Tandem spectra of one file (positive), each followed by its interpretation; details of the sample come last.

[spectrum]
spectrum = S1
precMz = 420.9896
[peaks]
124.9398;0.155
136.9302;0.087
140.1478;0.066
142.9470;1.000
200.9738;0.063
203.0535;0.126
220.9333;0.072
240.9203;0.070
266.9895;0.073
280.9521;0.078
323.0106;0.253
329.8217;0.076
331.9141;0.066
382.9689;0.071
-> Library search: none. No formula scored well. Precursor loses H3PO4 to 323.0106. RT = 0.3 min

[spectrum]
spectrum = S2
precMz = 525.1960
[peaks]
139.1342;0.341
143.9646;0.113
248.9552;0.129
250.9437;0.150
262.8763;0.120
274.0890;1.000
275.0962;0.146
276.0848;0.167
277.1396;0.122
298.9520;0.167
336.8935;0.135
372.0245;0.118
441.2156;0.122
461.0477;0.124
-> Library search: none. Tentative formulas, best first: C25H34KN4O4S+ (score 0.73, explains 78%). Top candidate: [M+K]+ of C25H34N4O4S. RT = 8.3 min

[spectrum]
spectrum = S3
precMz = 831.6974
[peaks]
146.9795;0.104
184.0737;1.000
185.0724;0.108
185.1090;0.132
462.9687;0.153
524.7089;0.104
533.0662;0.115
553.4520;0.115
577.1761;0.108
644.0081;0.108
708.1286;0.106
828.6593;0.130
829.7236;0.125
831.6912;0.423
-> Tentatively the lipid SM 42:0;O4 (C47H97N2O8P, [M+H-H2O]+). RT = 10.4 min

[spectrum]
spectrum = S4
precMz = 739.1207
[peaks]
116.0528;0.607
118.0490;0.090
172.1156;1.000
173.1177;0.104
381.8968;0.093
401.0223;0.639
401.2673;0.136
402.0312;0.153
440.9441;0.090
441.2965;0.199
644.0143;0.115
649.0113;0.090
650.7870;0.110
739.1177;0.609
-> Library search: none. No formula scored well. Small ions: 118.0490 C4H8NO3+. RT = 10.8 min

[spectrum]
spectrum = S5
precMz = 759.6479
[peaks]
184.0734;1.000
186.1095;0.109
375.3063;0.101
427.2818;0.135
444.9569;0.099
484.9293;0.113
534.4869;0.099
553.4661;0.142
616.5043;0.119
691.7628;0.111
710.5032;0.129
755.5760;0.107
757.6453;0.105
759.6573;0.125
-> Tentatively the lipid SM 38:1;O2 (C43H87N2O6P, [M+H]+). This scan alone may not settle the call. RT = 11.6 min.
Peak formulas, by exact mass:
- 616.5043 C35H71NO5P+
- 553.4661 C29H66N2O5P+
- 534.4869 C34H64NO3+

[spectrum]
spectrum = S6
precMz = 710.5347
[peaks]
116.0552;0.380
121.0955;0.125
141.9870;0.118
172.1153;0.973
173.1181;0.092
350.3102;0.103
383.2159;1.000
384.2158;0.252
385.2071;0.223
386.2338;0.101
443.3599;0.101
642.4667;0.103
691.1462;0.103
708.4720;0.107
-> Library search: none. No formula scored well. Precursor loses C5H8 to 642.4667. Small ions: 121.0955 C4H13N2O2+. RT = 12.2 min

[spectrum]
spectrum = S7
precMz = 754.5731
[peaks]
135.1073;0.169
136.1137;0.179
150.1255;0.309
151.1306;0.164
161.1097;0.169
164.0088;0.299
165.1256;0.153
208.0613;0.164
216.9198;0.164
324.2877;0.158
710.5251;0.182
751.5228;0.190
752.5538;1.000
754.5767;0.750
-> Ion formula probably C41H82NNaO7P+. Another ion of the same compound would help confirm this. RT = 13.6 min.
Peak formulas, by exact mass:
- 754.5767 C41H82NNaO7P+ precursor
- 208.0613 C10H10NO4+
- 150.1255 C8H17NNa+
- 136.1137 C9H14N+

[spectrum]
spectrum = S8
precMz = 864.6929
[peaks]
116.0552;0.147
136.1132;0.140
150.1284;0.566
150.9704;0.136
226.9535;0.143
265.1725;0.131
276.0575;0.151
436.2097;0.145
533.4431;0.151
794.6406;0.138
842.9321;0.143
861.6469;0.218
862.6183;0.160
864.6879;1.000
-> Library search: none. No formula scored well. Small ions: 150.1284 C10H16N+, 136.1132 C9H14N+. RT = 14.1 min

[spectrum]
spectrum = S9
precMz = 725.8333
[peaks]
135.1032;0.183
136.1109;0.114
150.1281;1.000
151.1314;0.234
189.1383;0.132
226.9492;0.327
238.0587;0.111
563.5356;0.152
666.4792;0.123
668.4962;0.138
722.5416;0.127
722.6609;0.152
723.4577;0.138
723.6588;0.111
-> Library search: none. No formula scored well. Small ions: 150.1281 C10H16N+. RT = 14.5 min

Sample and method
Source given for the study: mixed oral bacterial isolates
Mass spectrometer: maXis
This injection: material: biofilm extract
Data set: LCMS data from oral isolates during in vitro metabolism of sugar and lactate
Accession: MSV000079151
